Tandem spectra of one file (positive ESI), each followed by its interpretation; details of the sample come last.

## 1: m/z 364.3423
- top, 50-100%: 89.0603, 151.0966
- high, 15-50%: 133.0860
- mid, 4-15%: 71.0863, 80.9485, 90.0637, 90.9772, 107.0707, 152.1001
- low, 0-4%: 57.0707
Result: [M+NH4]+ of C20H42O4; a weak lead is 2-[2-(2-tetradecoxyethoxy)ethoxy]ethanol, CCCCCCCCCCCCCCOCCOCCOCCO or something close to it. Likely class: Organooxygen compounds. Confidence 0.59. Elutes at 6.6 min.
Fragment ions: 71.0863: C5H11+; 107.0707: C4H11O3+; 151.0966: C6H15O4+
Chance of each structure for C20H42O4 [M+NH4]+: 2-[2-(2-tetradecoxyethoxy)ethoxy]ethanol, CCCCCCCCCCCCCCOCCOCCOCCO 59%; something else 41%

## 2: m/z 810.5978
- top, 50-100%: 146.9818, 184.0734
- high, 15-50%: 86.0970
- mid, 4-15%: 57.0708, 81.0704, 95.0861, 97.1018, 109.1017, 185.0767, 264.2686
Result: Likely the lipid PC 36:1 (C44H86NO8P, [M+Na]+). Another ion of the same compound would help confirm this. Confidence 0.84. Elutes at 7.0 min.
Fragment ions: 57.0708: C4H9+; 81.0704: C6H9+; 86.0970: C5H12N+; 95.0861: C7H11+; 97.1018: C7H13+; 109.1017: C8H13+; 146.9818: C2H5NaO4P+; 264.2686: C18H34N+

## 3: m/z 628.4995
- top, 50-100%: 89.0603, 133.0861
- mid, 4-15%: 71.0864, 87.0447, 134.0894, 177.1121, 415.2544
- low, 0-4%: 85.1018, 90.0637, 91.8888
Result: [M+NH4]+ of C32H66O10; a weak lead is CCCCCCCCCCCCCCOCCOCCOCCOCCOCCOCCOCCOCCOCCO or something close to it. Likely class: Organooxygen compounds. Confidence 0.64. Elutes at 6.5 min.
Fragment ions: 71.0864: C5H11+; 87.0447: C4H7O2+; 89.0603: C4H9O2+; 133.0861: C6H13O3+; 177.1121: C8H17O4+; 415.2544: C18H39O10+
Chance of each structure for C32H66O10 [M+NH4]+: CCCCCCCCCCCCCCOCCOCCOCCOCCOCCOCCOCCOCCOCCO 64%; something else 36%

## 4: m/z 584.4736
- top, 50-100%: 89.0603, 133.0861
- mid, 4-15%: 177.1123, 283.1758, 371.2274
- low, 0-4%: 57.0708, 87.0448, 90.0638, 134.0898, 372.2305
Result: [M+NH4]+ of C30H62O9; a weak lead is CCCCCCCCCCCCCCOCCOCCOCCOCCOCCOCCOCCOCCO or something close to it. Likely class: Organooxygen compounds. Confidence 0.59. Elutes at 6.5 min.
Fragment ions: 89.0603: C4H9O2+; 133.0861: C6H13O3+; 177.1123: C8H17O4+; 283.1758: C12H27O7+
Chance of each structure for C30H62O9 [M+NH4]+: CCCCCCCCCCCCCCOCCOCCOCCOCCOCCOCCOCCOCCO 59%; something else 41%

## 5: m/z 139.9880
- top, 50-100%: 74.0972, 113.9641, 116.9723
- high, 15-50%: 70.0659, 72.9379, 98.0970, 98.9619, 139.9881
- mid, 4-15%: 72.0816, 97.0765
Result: Likely inorganic or metal-containing ion. This scan alone may not settle the call. Confidence 0.78. Elutes at 6.4 min.

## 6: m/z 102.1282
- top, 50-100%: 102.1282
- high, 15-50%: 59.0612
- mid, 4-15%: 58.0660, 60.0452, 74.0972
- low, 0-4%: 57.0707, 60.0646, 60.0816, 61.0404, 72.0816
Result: Composition C6H16N+; not identified further. Elutes at 6.8 min.

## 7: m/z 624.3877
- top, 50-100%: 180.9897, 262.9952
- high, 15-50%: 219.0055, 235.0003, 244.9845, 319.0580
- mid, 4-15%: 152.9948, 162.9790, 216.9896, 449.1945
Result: Tentative composition C30H59NO10P+. Confidence 0.67. Elutes at 6.7 min.
Fragment ions: 152.9948: C3H6O5P+; 162.9790: C4H4O5P+; 180.9897: C4H6O6P+; 216.9896: C7H6O6P+; 219.0055: C7H8O6P+; 235.0003: C7H8O7P+; 244.9845: C8H6O7P+; 262.9952: C8H8O8P+; 319.0580: C12H16O8P+

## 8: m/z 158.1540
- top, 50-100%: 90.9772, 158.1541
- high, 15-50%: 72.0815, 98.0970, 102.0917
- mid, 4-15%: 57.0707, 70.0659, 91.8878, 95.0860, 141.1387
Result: C9H20NO+; most likely C9H19NO as [M+H]+. No structure assigned. Elutes at 6.9 min.

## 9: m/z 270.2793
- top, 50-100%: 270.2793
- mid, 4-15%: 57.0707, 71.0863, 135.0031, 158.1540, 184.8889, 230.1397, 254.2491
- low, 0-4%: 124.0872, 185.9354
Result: Composition C17H36NO+; not identified further. This scan alone may not settle the call. Elutes at 6.7 min.

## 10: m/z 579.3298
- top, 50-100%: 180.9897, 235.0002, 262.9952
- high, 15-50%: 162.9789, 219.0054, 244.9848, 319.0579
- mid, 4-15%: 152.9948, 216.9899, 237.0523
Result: C28H52O10P+; most likely C28H51O10P as [M+H]+. No structure assigned. Confidence 0.86. Elutes at 6.7 min.
Fragment ions: 152.9948: C3H6O5P+; 162.9789: C4H4O5P+; 180.9897: C4H6O6P+; 216.9899: C7H6O6P+; 219.0054: C7H8O6P+; 235.0002: C7H8O7P+; 237.0523: C8H14O6P+; 244.9848: C8H6O7P+; 262.9952: C8H8O8P+
Chance of each structure for C28H51O10P [M+H]+: CCCCOC(=O)CC(C(=O)OCCCC)P(=O)(OCCCC)C(CC(=O)OCCCC)C(=O)OCCCC (in silico) 18%; something else 82%

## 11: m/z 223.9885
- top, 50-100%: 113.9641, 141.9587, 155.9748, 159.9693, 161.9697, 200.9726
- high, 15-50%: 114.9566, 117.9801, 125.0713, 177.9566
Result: Likely inorganic or metal-containing ion. Confidence 0.80. Elutes at 6.5 min.

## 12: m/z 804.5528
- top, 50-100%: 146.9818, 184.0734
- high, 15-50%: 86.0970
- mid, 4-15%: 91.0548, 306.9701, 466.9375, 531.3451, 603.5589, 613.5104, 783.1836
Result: Tentative composition C44H80NNaO8P+. Likely class: Glycerophospholipids. Confidence 0.87. Elutes at 6.8 min.
Fragment ions: 86.0970: C5H12N+; 91.0548: C7H7+; 146.9818: C2H5NaO4P+

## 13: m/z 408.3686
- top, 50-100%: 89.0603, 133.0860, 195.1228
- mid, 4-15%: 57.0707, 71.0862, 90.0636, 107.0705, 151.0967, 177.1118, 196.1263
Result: [M+NH4]+ of C22H46O5; a weak lead is 2-[2-[2-(2-tetradecoxyethoxy)ethoxy]ethoxy]ethanol, CCCCCCCCCCCCCCOCCOCCOCCOCCO or something close to it. Likely class: Organooxygen compounds. Confidence 0.64. Elutes at 6.6 min.
Fragment ions: 57.0707: C4H9+; 71.0862: C5H11+; 107.0705: C4H11O3+; 151.0967: C6H15O4+; 195.1228: C8H19O5+
Chance of each structure for C22H46O5 [M+NH4]+: 2-[2-[2-(2-tetradecoxyethoxy)ethoxy]ethoxy]ethanol, CCCCCCCCCCCCCCOCCOCCOCCOCCO 64%; something else 36%

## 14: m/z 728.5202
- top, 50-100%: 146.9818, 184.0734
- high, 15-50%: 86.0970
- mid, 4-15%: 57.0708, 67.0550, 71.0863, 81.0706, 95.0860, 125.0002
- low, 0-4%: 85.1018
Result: Tentative composition C38H76NNaO8P+. Confidence 0.57. Elutes at 6.9 min.
Fragment ions: 57.0708: C4H9+; 67.0550: C5H7+; 71.0863: C5H11+; 81.0706: C6H9+; 86.0970: C5H12N+; 95.0860: C7H11+; 146.9818: C2H5NaO4P+

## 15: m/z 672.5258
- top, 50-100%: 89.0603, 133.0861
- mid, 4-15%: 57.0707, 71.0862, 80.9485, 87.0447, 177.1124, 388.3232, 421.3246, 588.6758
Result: C34H74NO11+; most likely C34H70O11 as [M+NH4]+. No structure assigned. Likely class: Organooxygen compounds. Confidence 0.88. Elutes at 6.5 min.
Fragment ions: 57.0707: C4H9+; 71.0862: C5H11+; 87.0447: C4H7O2+; 89.0603: C4H9O2+; 133.0861: C6H13O3+; 177.1124: C8H17O4+
Chance of each structure for C34H70O11 [M+NH4]+: CCCCCCCCCCCCCCOCCOCCOCCOCCOCCOCCOCCOCCOCCOCCO 28%; CCCCCCCCCCCCC(C)OCCOCCOCCOCCOCCOCCOCCOCCOCCOCCO (in silico) 5%; something else 67%

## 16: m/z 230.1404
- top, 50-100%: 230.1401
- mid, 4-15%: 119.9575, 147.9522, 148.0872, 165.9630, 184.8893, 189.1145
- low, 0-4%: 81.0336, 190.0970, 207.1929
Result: Composition C12H16N5+; not identified further. This scan alone may not settle the call. Elutes at 6.7 min.

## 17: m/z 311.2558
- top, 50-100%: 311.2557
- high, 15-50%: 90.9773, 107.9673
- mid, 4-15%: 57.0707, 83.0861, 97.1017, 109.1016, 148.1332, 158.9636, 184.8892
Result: Composition C17H36NaO3+; not identified further. Another ion of the same compound would help confirm this. Elutes at 6.4 min.

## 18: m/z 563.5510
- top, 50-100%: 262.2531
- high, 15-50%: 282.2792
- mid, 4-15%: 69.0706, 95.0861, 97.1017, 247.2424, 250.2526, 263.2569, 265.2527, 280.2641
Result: Composition C36H71N2O2+; not identified further. This scan alone may not settle the call. Confidence 0.98. Elutes at 6.6 min.
Fragment ions: 69.0706: C5H9+; 95.0861: C7H11+; 97.1017: C7H13+; 247.2424: C18H31+; 262.2531: C18H32N+; 265.2527: C18H33O+; 280.2641: C18H34NO+; 282.2792: C18H36NO+

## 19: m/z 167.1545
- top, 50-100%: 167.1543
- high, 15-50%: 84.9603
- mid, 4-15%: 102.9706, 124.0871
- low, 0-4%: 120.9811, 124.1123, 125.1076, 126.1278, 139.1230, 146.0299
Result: Likely inorganic or metal-containing ion. This scan alone may not settle the call. Confidence 0.78. Elutes at 6.4 min.

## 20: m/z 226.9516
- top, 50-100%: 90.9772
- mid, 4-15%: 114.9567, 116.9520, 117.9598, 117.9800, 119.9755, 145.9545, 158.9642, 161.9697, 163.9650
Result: Likely inorganic or metal-containing ion. Confidence 0.80. Elutes at 6.8 min.

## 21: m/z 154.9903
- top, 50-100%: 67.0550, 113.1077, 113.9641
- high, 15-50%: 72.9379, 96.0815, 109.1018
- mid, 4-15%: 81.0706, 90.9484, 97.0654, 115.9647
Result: Likely iron adduct ion: FeC4H7N2O+. Confidence 0.94. Elutes at 6.4 min.

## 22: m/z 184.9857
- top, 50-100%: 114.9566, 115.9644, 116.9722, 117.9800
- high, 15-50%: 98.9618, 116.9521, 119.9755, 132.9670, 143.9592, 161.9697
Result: Likely inorganic or metal-containing ion. This scan alone may not settle the call. Confidence 0.78. Elutes at 6.6 min.

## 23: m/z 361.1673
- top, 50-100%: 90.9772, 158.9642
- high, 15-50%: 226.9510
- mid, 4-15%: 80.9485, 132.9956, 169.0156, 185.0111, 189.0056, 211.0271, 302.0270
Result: Likely iron adduct ion: FeC17H32NO2Na+. Confidence 0.51. Elutes at 6.6 min.

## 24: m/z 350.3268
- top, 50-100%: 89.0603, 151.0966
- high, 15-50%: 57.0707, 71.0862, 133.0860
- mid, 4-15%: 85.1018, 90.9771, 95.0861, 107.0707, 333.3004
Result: [M+NH4]+ of C19H40O4; a weak lead is 2-[2-(2-tridecoxyethoxy)ethoxy]ethanol, CCCCCCCCCCCCCOCCOCCOCCO or something close to it. Likely class: Organooxygen compounds. Confidence 0.57. Elutes at 6.4 min.
Fragment ions: 57.0707: C4H9+; 71.0862: C5H11+; 85.1018: C6H13+; 95.0861: C7H11+; 107.0707: C4H11O3+; 151.0966: C6H15O4+; 333.3004: C19H41O4+
Chance of each structure for C19H40O4 [M+NH4]+: 2-[2-(2-tridecoxyethoxy)ethoxy]ethanol, CCCCCCCCCCCCCOCCOCCOCCO 57%; 2-[2-[2-(11-methyldodecoxy)ethoxy]ethoxy]ethanol, CC(C)CCCCCCCCCCOCCOCCOCCO 7%; something else 36%

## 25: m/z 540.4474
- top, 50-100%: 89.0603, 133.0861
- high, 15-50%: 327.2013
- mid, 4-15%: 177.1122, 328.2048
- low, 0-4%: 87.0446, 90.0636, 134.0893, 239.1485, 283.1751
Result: [M+NH4]+ of C28H58O8; a weak lead is CCCCCCCCCCCCCCOCCOCCOCCOCCOCCOCCOCCO or something close to it. Likely class: Organooxygen compounds. Confidence 0.61. Elutes at 6.6 min.
Chance of each structure for C28H58O8 [M+NH4]+: CCCCCCCCCCCCCCOCCOCCOCCOCCOCCOCCOCCO 61%; something else 39%

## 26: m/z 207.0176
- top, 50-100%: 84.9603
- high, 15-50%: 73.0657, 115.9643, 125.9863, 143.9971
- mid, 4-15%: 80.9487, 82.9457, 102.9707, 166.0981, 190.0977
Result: Likely inorganic or metal-containing ion. Confidence 0.80. Elutes at 6.4 min.

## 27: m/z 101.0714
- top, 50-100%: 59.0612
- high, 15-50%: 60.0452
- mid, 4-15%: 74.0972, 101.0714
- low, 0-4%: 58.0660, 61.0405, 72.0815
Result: Tentative composition C4H9N2O+. Confidence 0.88. Elutes at 6.7 min.
Fragment ions: 59.0612: C2H7N2+; 60.0452: C2H6NO+; 101.0714: C4H9N2O+ (precursor)

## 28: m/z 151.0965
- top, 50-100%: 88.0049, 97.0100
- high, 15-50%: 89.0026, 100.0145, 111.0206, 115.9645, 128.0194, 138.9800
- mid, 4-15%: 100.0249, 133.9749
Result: Tentative composition C6H15O4+. Some main peaks are unassigned, so the spectrum may be mixed. Elutes at 6.7 min.

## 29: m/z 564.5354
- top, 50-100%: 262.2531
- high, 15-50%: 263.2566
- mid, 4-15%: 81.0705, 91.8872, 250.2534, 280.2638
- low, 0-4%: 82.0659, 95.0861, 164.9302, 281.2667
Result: Tentatively the lipid Cer 36:2;O2 (C36H69NO3, [M+H]+). Confidence 0.52. Elutes at 6.6 min.
Fragment ions: 81.0705: C6H9+; 250.2534: C17H32N+; 262.2531: C18H32N+; 280.2638: C18H34NO+

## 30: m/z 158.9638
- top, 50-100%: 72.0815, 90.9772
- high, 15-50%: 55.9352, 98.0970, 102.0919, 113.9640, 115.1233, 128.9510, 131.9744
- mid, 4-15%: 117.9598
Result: Likely inorganic or metal-containing ion. This scan alone may not settle the call. Confidence 0.75. Elutes at 6.4 min.

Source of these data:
Source: Homo sapiens
Instrument: Q Exactive
Study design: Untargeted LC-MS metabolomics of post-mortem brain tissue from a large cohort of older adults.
Material: brain tissue
Data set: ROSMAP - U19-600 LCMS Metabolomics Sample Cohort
